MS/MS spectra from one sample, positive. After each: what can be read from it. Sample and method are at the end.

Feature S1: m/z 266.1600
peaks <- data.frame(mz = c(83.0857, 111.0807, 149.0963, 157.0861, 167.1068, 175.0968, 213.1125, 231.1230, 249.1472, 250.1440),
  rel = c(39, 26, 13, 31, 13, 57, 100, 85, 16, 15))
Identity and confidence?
A weak lead: MG 8:1;O2, C11H20O6, [M+NH4]+. Retention time: 2.6 min.
Peak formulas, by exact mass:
83.0857 C6H11+ (loss of C5H13NO6)
111.0807 C7H11O+ (loss of C4H13NO5)
149.0963 C10H13O+ (loss of CH11NO5)
157.0861 C8H13O3+ (loss of C3H11NO3)
167.1068 C10H15O2+ (loss of CH9NO4)
175.0968 C8H15O4+ (loss of C3H9NO2)
213.1125 C11H17O4+ (loss of 2 H2O + NH3)
231.1230 C11H19O5+ (loss of H2O + NH3)

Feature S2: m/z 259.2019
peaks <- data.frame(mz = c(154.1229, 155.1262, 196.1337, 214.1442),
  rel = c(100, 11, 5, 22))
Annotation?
Tentative composition C13H27N2O3+. Likely class: Carboxylic acids and derivatives. Retention time: 3.0 min.
Chance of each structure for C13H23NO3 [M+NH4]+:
2-[1-[(butanoylamino)methyl]cyclohexyl]acetic acid, CCCC(=O)NCC1(CC(=O)O)CCCCC1, p=49%
2-[1-[(2-methylpropanoylamino)methyl]cyclohexyl]acetic acid, CC(C)C(=O)NCC1(CC(=O)O)CCCCC1, p=3%
something else, p=48%
Peak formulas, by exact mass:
154.1229 C9H16NO+ (loss of C4H11NO2)
196.1337 C11H18NO2+ (loss of C2H9NO)
214.1442 C11H20NO3+ (loss of C2H7N)

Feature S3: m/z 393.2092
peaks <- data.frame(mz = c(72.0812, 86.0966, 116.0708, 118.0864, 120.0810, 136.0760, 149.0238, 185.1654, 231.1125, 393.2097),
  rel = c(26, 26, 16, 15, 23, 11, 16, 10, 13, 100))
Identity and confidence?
Small ions: 136.0760 C8H10NO+, 120.0810 C8H10N+, 118.0864 C5H12NO2+, 116.0708 C5H10NO2+, 86.0966 C5H12N+, 72.0812 C4H10N+. Possible markers: 136.0760 (tyrosine immonium), 120.0810 (phenylalanine immonium), 86.0966 (leucine or isoleucine immonium). Retention time: 2.4 min.

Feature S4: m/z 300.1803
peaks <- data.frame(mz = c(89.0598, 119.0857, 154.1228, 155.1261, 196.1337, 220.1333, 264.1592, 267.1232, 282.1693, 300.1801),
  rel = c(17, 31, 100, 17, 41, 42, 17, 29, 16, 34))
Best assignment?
Tentative composition C15H26NO5+. Retention time: 2.7 min.
Peak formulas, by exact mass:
89.0598 C4H9O2+
119.0857 C9H11+ (loss of C6H15NO5)
154.1228 C9H16NO+ (loss of C6H10O4)
196.1337 C11H18NO2+ (loss of C4H8O3)
220.1333 C13H18NO2+ (loss of C2H8O3)
264.1592 C15H22NO3+ (loss of 2 H2O)
300.1801 precursor

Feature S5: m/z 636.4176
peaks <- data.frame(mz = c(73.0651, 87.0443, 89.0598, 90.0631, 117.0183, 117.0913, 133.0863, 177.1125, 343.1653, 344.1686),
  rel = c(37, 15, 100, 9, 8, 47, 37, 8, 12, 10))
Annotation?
Tentatively CCOCCOCCOCCOCCOCCOCCOCCOCCOCCOCCOCCOCCOCCO (C28H58O14, [M+NH4]+). Likely class: Organooxygen compounds. Retention time: 3.2 min.
Chance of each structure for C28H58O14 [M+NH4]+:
CCOCCOCCOCCOCCOCCOCCOCCOCCOCCOCCOCCOCCOCCO, p=65%
something else, p=35%
Peak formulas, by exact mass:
73.0651 C4H9O+
87.0443 C4H7O2+
89.0598 C4H9O2+
117.0183 C4H5O4+
117.0913 C6H13O2+
133.0863 C6H13O3+
177.1125 C8H17O4+

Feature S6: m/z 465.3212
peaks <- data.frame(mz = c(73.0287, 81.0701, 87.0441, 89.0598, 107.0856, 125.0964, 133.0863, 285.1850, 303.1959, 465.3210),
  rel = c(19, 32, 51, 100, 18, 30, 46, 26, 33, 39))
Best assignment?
Tentatively Ecdysone, CC(C(O)CCC(C)(C)O)C1CCC2(O)C3=CC(=O)C4CC(O)C(O)CC4(C)C3CCC12C (C27H44O6, [M+H]+). Retention time: 3.0 min.
Chance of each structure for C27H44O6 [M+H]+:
Ecdysone, CC(C(O)CCC(C)(C)O)C1CCC2(O)C3=CC(=O)C4CC(O)C(O)CC4(C)C3CCC12C, p=57%
2-Deoxy-20-hydroxyecdysone, CC(C)(O)CCC(O)C(C)(O)C1CCC2(O)C3=CC(=O)C4CC(O)CCC4(C)C3CCC12C, p=8%
CC(C)(O)CCC(O)C(CO)C1CCC2(O)C3=CC(=O)C4CC(O)CCC4(C)C3CCC12C, p=4%
something else, p=31%
Peak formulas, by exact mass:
73.0287 C3H5O2+
81.0701 C6H9+
87.0441 C4H7O2+
107.0856 C8H11+
125.0964 C8H13O+
303.1959 C19H27O3+ (loss of C8H18O3)
465.3210 precursor

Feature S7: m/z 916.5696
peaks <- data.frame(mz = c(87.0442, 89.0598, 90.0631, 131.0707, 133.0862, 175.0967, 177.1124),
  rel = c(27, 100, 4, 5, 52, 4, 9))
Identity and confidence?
[M+NH4]+ of C40H82O21, probably OCCOCCOCCOCCOCCOCCOCCOCCOCCOCCOCCOCCOCCOCCOCCOCCOCCOCCOCCOCCO. Likely class: Organooxygen compounds. Retention time: 3.1 min.
Chance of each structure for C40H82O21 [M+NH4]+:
OCCOCCOCCOCCOCCOCCOCCOCCOCCOCCOCCOCCOCCOCCOCCOCCOCCOCCOCCOCCO, p=77%
something else, p=23%
Peak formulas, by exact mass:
87.0442 C4H7O2+
89.0598 C4H9O2+
131.0707 C6H11O3+
133.0862 C6H13O3+
177.1124 C8H17O4+

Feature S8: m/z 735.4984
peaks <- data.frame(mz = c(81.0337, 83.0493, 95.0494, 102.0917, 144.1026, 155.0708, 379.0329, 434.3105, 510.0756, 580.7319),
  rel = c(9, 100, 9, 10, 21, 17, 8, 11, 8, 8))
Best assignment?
Small ions: 155.0708 C8H11O3+, 144.1026 C7H14NO2+, 102.0917 C5H12NO+, 95.0494 C6H7O+, 83.0493 C5H7O+, 81.0337 C5H5O+. Retention time: 3.1 min.

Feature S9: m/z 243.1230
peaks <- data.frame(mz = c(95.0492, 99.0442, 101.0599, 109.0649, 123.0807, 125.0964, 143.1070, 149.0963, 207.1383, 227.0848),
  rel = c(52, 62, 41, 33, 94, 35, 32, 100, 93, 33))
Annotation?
C12H19O5+; most likely C12H18O5 as [M+H]+. No structure assigned. Retention time: 2.5 min.
Peak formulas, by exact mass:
95.0492 C6H7O+ (loss of C6H12O4)
99.0442 C5H7O2+ (loss of C7H12O3)
101.0599 C5H9O2+ (loss of C7H10O3)
109.0649 C7H9O+ (loss of C5H10O4)
123.0807 C8H11O+ (loss of C4H8O4)
125.0964 C8H13O+ (loss of C4H6O4)
143.1070 C8H15O2+ (loss of C4H4O3)
149.0963 C10H13O+ (loss of C2H6O4)

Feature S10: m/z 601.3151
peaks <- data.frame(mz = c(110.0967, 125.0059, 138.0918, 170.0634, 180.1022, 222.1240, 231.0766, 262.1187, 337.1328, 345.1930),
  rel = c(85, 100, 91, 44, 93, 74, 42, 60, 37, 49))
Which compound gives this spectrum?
Small ions: 138.0918 C8H12NO+, 110.0967 C7H12N+. Retention time: 2.9 min.

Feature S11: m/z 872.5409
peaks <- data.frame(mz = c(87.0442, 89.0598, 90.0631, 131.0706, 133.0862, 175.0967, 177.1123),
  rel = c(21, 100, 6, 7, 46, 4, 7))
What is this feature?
[M+NH4]+ of C38H78O20, probably OCCOCCOCCOCCOCCOCCOCCOCCOCCOCCOCCOCCOCCOCCOCCOCCOCCOCCOCCO. Likely class: Organooxygen compounds. Retention time: 3.1 min.
Chance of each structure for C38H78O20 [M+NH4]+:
OCCOCCOCCOCCOCCOCCOCCOCCOCCOCCOCCOCCOCCOCCOCCOCCOCCOCCOCCO, p=73%
something else, p=27%
Peak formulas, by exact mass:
87.0442 C4H7O2+
89.0598 C4H9O2+
131.0706 C6H11O3+
133.0862 C6H13O3+
177.1123 C8H17O4+

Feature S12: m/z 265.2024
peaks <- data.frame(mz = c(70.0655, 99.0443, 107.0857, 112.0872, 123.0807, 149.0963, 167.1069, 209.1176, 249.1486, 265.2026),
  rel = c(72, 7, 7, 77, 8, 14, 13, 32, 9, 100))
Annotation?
Small ions: 112.0872 C5H10N3+, 70.0655 C4H8N+. Possible markers: 70.0655 (proline immonium). Retention time: 3.0 min.

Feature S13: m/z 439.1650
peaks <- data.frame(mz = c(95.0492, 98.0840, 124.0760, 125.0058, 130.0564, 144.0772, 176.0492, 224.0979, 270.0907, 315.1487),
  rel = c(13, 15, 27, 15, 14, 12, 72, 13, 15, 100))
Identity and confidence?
Candidate ion formulas, none certain: C19H27N4O6S+ (score 0.50, explains 90%). Top candidate: [M+H]+ of C19H26N4O6S. Assuming C19H27N4O6S+: peaks explained: 315.1487 C13H23N4O3S+, 270.0907 C11H16N3O3S+, 144.0772 C5H10N3O2+, 125.0058 C6H5OS+, 124.0760 C7H10NO+, 95.0492 C6H7O+. Retention time: 2.2 min.

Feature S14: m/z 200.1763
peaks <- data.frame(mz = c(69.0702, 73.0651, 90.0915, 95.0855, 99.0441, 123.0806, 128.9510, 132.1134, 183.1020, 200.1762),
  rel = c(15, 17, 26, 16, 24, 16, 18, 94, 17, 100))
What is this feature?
C10H22N3O+; most likely C10H21N3O as [M+H]+. No structure assigned. Likely class: Organonitrogen compounds. A better scan would help confirm this. Retention time: 2.2 min.
Chance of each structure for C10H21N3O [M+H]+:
CC(C)=CCNC(=N)NCCCCO (in silico), p=12%
CC(C)=CCN(CCCCO)C(=N)N (in silico), p=3%
something else, p=85%
Peak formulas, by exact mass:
69.0702 C5H9+ (loss of C5H13N3O)
73.0651 C4H9O+ (loss of C6H13N3)
90.0915 C4H12NO+ (loss of C6H10N2)
95.0855 C7H11+ (loss of C3H11N3O)
132.1134 C5H14N3O+ (loss of C5H8)
200.1762 precursor

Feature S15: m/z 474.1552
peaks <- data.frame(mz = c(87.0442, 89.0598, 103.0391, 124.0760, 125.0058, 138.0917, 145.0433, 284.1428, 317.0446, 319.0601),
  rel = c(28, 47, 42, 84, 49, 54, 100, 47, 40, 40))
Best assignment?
Candidate ion formulas, none certain: C19H28N3O9S+ (score 0.13, explains 100%). Small ions: 138.0917 C8H12NO+, 124.0760 C7H10NO+, 103.0391 C4H7O3+, 89.0598 C4H9O2+, 87.0442 C4H7O2+. Possible markers: 89.0598 (polyethylene glycol unit). Retention time: 2.5 min.

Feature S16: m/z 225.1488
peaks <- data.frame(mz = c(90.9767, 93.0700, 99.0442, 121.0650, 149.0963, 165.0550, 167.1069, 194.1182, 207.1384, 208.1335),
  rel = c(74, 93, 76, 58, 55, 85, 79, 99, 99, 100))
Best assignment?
C13H21O3+; most likely C13H20O3 as [M+H]+. No structure assigned. Retention time: 3.0 min.
Peak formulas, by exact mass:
93.0700 C7H9+ (loss of C6H12O3)
99.0442 C5H7O2+ (loss of C8H14O)
121.0650 C8H9O+ (loss of C5H12O2)
149.0963 C10H13O+ (loss of C3H8O2)
167.1069 C10H15O2+ (loss of C3H6O)
207.1384 C13H19O2+ (loss of H2O)

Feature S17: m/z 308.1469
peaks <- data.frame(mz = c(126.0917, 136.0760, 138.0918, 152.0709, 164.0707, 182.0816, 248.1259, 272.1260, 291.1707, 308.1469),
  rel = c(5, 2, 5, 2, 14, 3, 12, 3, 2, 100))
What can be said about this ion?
Tentative composition C14H23NNaO5+. Retention time: 2.9 min.
Peak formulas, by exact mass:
126.0917 C7H12NO+ (loss of C7H11NaO4)
136.0760 C8H10NO+ (loss of C6H13NaO4)
138.0918 C8H12NO+ (loss of C6H11NaO4)
152.0709 C8H10NO2+ (loss of C6H13NaO3)
164.0707 C9H10NO2+ (loss of C5H13NaO3)
182.0816 C9H12NO3+ (loss of C5H11NaO2)
248.1259 C12H19NNaO3+ (loss of C2H4O2)
308.1469 precursor

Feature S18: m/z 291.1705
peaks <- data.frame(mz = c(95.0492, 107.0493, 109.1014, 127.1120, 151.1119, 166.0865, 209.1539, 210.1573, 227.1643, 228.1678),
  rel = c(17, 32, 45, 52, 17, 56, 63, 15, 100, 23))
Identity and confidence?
Tentative composition C16H23N2O3+. Retention time: 2.9 min.
Peak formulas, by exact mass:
95.0492 C6H7O+ (loss of C10H16N2O2)
107.0493 C7H7O+ (loss of C9H16N2O2)
109.1014 C8H13+ (loss of C8H10N2O3)
127.1120 C8H15O+ (loss of C8H8N2O2)
151.1119 C10H15O+ (loss of C6H8N2O2)
166.0865 C9H12NO2+ (loss of C7H11NO)
209.1539 C13H21O2+ (loss of C3H2N2O)

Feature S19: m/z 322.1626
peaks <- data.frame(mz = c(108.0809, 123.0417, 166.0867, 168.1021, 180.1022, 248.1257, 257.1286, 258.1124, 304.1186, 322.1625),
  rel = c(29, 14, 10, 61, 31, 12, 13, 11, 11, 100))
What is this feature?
Tentatively Rinderine, CC(C)C(O)(C(=O)OCC1=CCN2CCC(O)C12)C(C)O (C15H25NO5, [M+Na]+). Retention time: 3.1 min.
Chance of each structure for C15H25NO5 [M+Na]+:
Rinderine, CC(C)C(O)(C(=O)OCC1=CCN2CCC(O)C12)C(C)O, p=57%
Isolycopsamine, CC(C)C(O)(C(=O)OC1CCN2CC=C(CO)C12)C(C)O, p=4%
something else, p=39%
Peak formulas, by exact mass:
108.0809 C7H10N+
123.0417 C5H8NaO2+ (loss of C10H17NO3)
166.0867 C9H12NO2+ (loss of C6H13NaO3)
168.1021 C9H14NO2+ (loss of C6H11NaO3)
180.1022 C10H14NO2+ (loss of C5H11NaO3)
248.1257 C12H19NNaO3+ (loss of C3H6O2)
322.1625 precursor

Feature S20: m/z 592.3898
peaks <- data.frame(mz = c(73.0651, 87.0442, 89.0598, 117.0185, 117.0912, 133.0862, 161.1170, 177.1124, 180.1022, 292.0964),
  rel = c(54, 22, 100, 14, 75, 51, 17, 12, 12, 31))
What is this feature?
Tentatively CCOCCOCCOCCOCCOCCOCCOCCOCCOCCOCCOCCOCCO (C26H54O13, [M+NH4]+). Likely class: Organooxygen compounds. Retention time: 3.1 min.
Chance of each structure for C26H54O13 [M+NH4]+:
CCOCCOCCOCCOCCOCCOCCOCCOCCOCCOCCOCCOCCO, p=58%
something else, p=42%
Peak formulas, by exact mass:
73.0651 C4H9O+
87.0442 C4H7O2+
89.0598 C4H9O2+
117.0185 C4H5O4+
117.0912 C6H13O2+
133.0862 C6H13O3+
161.1170 C8H17O3+
177.1124 C8H17O4+
180.1022 C10H14NO2+

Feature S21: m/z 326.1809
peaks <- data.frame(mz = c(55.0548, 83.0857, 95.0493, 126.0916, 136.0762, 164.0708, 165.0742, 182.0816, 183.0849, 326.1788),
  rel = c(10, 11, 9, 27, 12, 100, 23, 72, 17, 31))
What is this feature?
Candidate ion formulas, none certain: C13H28NO8+ (score 0.15, explains 65%). Small ions: 136.0762 C8H10NO+, 126.0916 C7H12NO+, 95.0493 C6H7O+, 83.0857 C6H11+, 55.0548 C4H7+. Retention time: 2.7 min.

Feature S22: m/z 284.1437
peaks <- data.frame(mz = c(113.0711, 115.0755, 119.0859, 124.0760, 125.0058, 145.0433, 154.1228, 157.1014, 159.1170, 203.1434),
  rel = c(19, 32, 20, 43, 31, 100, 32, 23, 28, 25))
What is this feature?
Small ions: 159.1170 C12H15+, 154.1228 C9H16NO+, 124.0760 C7H10NO+, 119.0859 C9H11+, 115.0755 C6H11O2+, 113.0711 C5H9N2O+. Retention time: 2.9 min.

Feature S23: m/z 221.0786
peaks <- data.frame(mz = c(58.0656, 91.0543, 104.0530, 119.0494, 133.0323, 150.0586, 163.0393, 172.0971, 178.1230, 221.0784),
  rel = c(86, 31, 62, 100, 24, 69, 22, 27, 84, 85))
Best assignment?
Tentative composition C10H14NaO4+. This ion alone may not settle the call. Some main peaks are unassigned, so the spectrum may be mixed. Retention time: 2.7 min.

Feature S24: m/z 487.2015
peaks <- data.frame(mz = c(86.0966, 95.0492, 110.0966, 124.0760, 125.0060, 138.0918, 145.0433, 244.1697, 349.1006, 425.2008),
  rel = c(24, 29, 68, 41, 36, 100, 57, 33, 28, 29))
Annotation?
Candidate ion formulas, none certain: C24H31N4O5S+ (score 0.36, explains 95%). Small ions: 138.0918 C8H12NO+, 124.0760 C7H10NO+, 110.0966 C7H12N+, 95.0492 C6H7O+, 86.0966 C5H12N+. Possible markers: 86.0966 (leucine or isoleucine immonium). Retention time: 2.7 min.

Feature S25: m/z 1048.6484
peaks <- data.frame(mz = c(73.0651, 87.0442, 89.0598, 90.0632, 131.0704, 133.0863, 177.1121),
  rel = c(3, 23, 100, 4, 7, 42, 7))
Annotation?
Tentatively OCCOCCOCCOCCOCCOCCOCCOCCOCCOCCOCCOCCOCCOCCOCCOCCOCCOCCOCCOCCOCCOCCOCCO (C46H94O24, [M+NH4]+). Retention time: 3.2 min.
Chance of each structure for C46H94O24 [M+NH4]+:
OCCOCCOCCOCCOCCOCCOCCOCCOCCOCCOCCOCCOCCOCCOCCOCCOCCOCCOCCOCCOCCOCCOCCO, p=66%
something else, p=34%
Peak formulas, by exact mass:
87.0442 C4H7O2+
89.0598 C4H9O2+
131.0704 C6H11O3+
133.0863 C6H13O3+
177.1121 C8H17O4+

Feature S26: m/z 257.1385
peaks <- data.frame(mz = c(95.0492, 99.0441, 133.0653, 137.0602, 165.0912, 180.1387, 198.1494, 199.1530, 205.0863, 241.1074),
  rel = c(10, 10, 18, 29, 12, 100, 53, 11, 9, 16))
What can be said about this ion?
Ion formula C13H21O5+; adduct and structure open. A better scan would help confirm this. Some main peaks are unassigned, so the spectrum may be mixed. Retention time: 2.4 min.

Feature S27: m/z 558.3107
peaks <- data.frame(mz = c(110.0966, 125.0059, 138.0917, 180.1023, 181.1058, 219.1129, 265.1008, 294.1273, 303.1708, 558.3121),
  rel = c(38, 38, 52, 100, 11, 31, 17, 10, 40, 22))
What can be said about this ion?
Small ions: 138.0917 C8H12NO+, 110.0966 C7H12N+. Retention time: 3.0 min.

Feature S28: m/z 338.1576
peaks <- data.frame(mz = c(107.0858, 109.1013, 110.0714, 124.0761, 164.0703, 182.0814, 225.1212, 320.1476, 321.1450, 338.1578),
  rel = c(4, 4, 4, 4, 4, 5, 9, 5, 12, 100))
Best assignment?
C15H25NNaO6+; most likely C15H25NO6 as [M+Na]+. No structure assigned. A better scan would help confirm this. Retention time: 2.6 min.
Peak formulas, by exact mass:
107.0858 C8H11+
109.1013 C8H13+
124.0761 C7H10NO+
164.0703 C9H10NO2+ (loss of C6H15NaO4)
182.0814 C9H12NO3+ (loss of C6H13NaO3)
320.1476 C15H23NNaO5+ (loss of H2O)
338.1578 precursor

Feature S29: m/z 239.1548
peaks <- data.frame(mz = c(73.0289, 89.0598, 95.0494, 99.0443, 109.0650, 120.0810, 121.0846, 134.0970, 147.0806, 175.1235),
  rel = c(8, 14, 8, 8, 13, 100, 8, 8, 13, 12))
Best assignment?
Tentative composition C16H19N2+. Retention time: 2.4 min.
Peak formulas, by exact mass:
120.0810 C8H10N+ (loss of C8H9N)
134.0970 C9H12N+ (loss of C7H7N)
175.1235 C11H15N2+ (loss of C5H4)

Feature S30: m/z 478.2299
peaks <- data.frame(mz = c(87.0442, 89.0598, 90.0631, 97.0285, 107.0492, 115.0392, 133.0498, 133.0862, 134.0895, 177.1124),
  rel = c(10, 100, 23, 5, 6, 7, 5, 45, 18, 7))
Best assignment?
[M+NH4]+ of C21H32O11; a weak lead is CC(CCc1ccc(O)cc1)OC1OC(COC2OCC(O)(CO)C2O)C(O)C(O)C1O or something close to it. Retention time: 2.6 min.
Chance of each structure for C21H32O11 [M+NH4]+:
CC(CCc1ccc(O)cc1)OC1OC(COC2OCC(O)(CO)C2O)C(O)C(O)C1O, p=21%
something else, p=79%
Peak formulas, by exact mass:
87.0442 C4H7O2+
89.0598 C4H9O2+
97.0285 C5H5O2+
107.0492 C7H7O+
115.0392 C5H7O3+
133.0498 C5H9O4+
133.0862 C6H13O3+
177.1124 C8H17O4+

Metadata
Species: Homo sapiens
Instrument: Q Exactive
Study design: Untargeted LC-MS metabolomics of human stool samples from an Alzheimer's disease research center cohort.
Material: stool
Data set: U19 Stanford ADRC Samples
Accession: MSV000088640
